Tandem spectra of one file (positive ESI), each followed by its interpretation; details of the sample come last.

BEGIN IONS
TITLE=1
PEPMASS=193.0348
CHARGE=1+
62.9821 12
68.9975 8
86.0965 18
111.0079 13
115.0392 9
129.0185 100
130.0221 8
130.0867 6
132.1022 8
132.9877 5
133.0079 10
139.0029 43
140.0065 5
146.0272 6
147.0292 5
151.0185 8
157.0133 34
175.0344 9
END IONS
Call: Neutral losses: 2 H2O to 157.0133, 3 H2O to 139.0029, CH2O2 + H2O to 129.0185. By mass alone: 129.0185 C5H5O4+, 115.0392 C5H7O3+. Retention 0.4 min.

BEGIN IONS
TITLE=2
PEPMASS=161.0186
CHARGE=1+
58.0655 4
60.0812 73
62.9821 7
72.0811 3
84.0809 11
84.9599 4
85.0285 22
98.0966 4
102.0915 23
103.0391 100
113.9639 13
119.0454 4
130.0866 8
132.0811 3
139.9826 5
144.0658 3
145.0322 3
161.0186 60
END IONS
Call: Unknown. Retention 0.5 min.

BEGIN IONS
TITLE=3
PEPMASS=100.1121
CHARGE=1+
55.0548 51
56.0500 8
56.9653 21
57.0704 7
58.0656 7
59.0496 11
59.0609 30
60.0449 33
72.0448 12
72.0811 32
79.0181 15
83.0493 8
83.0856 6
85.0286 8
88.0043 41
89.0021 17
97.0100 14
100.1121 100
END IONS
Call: C6H14N+; most likely C6H13N as [M+H]+. No structure assigned. Retention 0.8 min.

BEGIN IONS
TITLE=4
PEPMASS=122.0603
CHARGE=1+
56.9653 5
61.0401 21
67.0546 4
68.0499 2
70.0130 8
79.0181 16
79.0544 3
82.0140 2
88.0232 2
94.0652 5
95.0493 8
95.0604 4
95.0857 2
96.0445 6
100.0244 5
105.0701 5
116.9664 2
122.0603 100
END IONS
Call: Best ion formula, uncertain: C7H8NO+. Retention 1.0 min.

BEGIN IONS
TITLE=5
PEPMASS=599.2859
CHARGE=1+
225.1020 5 C14H13N2O+
227.1182 3
236.1063 4
239.1179 4 C15H15N2O+
241.1336 5 C15H17N2O+
267.1132 13 C16H15N2O2+
271.1428 3
285.1232 9 C16H17N2O3+
286.1293 3
287.1390 3
296.1281 10 C18H18NO3+
297.1231 3
299.1390 100 C17H19N2O3+
300.1429 12
301.1557 3
303.1342 4
313.1547 5 C18H21N2O3+
582.2588 4
END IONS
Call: [M+H]+ of C34H38N4O6; a weak lead is C=CC1=C(C)C(=Cc2[nH]c(Cc3[nH]c(C=C4NC(=O)C(C)=C4C=C)c(C)c3CCC(=O)O)c(CCC(=O)OC)c2C)NC1=O or something close to it. Likely class: Tetrapyrroles and derivatives. Retention 3.8 min.
Structure candidates for C34H38N4O6 [M+H]+, most likely first: 0.07 C=CC1=C(C)C(=Cc2[nH]c(Cc3[nH]c(C=C4NC(=O)C(C)=C4C=C)c(C)c3CCC(=O)O)c(CCC(=O)OC)c2C)NC1=O; 0.04 C=CC1=C(C)C(=O)NC1=Cc1[nH]c(Cc2[nH]c(C=C3NC(=O)C(C)=C3C=C)c(C)c2CCC(=O)OC)c(CCC(=O)O)c1C; 0.89 not listed

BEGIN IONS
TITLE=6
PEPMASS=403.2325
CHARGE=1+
69.0338 14 C4H5O+
69.0702 5 C5H9+
91.8888 27
93.0699 6 C7H9+
105.0701 100 C8H9+
106.0736 7
111.0442 6 C6H7O2+
112.0814 5
119.0492 6 C8H7O+
121.0650 47 C8H9O+
129.0550 9 C6H9O3+
190.0665 4
193.9312 5
257.1750 27 C14H25O4+
267.1226 7
325.1606 5
347.1809 10
366.1823 5
END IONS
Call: C20H35O8+; most likely C20H34O8 as [M+H]+. No structure assigned. A better scan would help confirm this. Retention 4.4 min.
Structure candidates for C20H34O8 [M+H]+, most likely first: 0.17 CC(C)(COC(=O)CCCCCCCC(=O)O)COC(=O)CCCCC(=O)O (in silico); 0.83 not listed

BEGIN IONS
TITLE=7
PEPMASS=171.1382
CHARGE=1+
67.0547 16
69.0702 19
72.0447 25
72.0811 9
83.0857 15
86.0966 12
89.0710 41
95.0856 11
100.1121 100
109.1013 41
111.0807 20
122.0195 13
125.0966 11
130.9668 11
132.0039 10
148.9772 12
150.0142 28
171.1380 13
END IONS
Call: Neutral losses: C2H6O to 125.0966. By mass alone: 125.0966 C8H13O+, 111.0807 C7H11O+, 109.1013 C8H13+, 100.1121 C6H14N+, 95.0856 C7H11+, 83.0857 C6H11+, 69.0702 C5H9+, 67.0547 C5H7+. Retention 6.0 min.

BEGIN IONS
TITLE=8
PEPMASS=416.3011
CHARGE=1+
64.9778 16
69.0703 33 C5H9+
83.0857 13 C6H11+
90.9768 11
97.1013 21 C7H13+
107.0856 12 C8H11+
125.0965 36 C8H13O+
139.1124 11 C9H15O+
143.1069 11 C8H15O2+
171.1017 23 C9H15O3+
189.1126 42 C9H17O4+
225.1853 29 C14H25O2+
227.2006 12 C14H27O2+
243.1592 28 C13H23O4+
257.1752 16 C14H25O4+
381.2639 19 C22H37O5+ loss of H2O + NH3
399.2744 100 C22H39O6+ loss of NH3
400.2785 41
END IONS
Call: C22H42NO6+; most likely C22H38O6 as [M+NH4]+. No structure assigned. Retention 6.2 min.

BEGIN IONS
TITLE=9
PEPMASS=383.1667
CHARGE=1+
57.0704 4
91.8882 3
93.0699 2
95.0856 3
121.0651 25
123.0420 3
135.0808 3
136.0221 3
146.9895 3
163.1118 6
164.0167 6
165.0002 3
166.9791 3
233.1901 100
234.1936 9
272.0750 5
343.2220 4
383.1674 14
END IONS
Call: By mass alone: 163.1118 C11H15O+, 121.0651 C8H9O+. Retention 6.5 min.

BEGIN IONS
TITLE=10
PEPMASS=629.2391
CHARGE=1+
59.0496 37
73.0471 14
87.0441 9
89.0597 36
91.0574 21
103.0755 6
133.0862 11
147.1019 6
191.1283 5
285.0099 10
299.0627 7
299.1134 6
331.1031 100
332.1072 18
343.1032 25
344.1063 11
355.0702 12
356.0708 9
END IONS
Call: By mass alone: 147.1019 C7H15O3+, 133.0862 C6H13O3+, 103.0755 C5H11O2+, 89.0597 C4H9O2+, 87.0441 C4H7O2+, 59.0496 C3H7O+. Commonly read as 89.0597 (polyethylene glycol unit), though other structures fit. Retention 7.3 min.

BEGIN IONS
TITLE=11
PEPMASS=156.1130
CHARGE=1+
56.0500 9 C3H6N+
59.0609 10 C2H7N2+ loss of C5H7NO
69.0451 40 C3H5N2+ loss of C4H9NO
70.0655 23 C4H8N+ loss of C3H6N2O
72.0811 23 C4H10N+ loss of C3H4N2O
85.0762 13 C4H9N2+ loss of C3H5NO
87.0554 25 C3H7N2O+ loss of C4H7N
87.0919 10 C4H11N2+ loss of C3H3NO
97.0762 31 C5H9N2+ loss of C2H5NO
98.0965 21 C6H12N+ loss of CH2N2O
110.0715 100 C5H8N3+ loss of C2H6O
111.0919 27 C6H11N2+ loss of CH3NO
112.0871 26 C5H10N3+ loss of C2H4O
113.1075 13 C6H13N2+ loss of HNCO
114.1028 47 C5H12N3+ loss of C2H2O
138.1030 18 C7H12N3+ loss of H2O
139.1234 11
140.1186 13
END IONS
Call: C7H14N3O+; most likely C7H13N3O as [M+H]+. No structure assigned. Retention 7.5 min.

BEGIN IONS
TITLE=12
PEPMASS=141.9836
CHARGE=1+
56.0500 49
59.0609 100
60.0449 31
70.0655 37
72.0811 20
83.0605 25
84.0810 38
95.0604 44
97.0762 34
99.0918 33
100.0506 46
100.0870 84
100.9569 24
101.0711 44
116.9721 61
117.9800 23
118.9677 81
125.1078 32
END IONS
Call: No confident match or formula. Retention 8.2 min.

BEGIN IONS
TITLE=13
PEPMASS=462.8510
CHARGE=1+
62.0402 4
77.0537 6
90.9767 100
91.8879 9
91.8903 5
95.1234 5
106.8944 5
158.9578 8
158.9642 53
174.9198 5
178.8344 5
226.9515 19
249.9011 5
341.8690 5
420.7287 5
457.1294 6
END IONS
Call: Likely salt cluster ion: C4H8O10Cl2Na6K+. Retention 8.3 min.

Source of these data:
Organism: Homo sapiens
Instrument: Q Exactive
Study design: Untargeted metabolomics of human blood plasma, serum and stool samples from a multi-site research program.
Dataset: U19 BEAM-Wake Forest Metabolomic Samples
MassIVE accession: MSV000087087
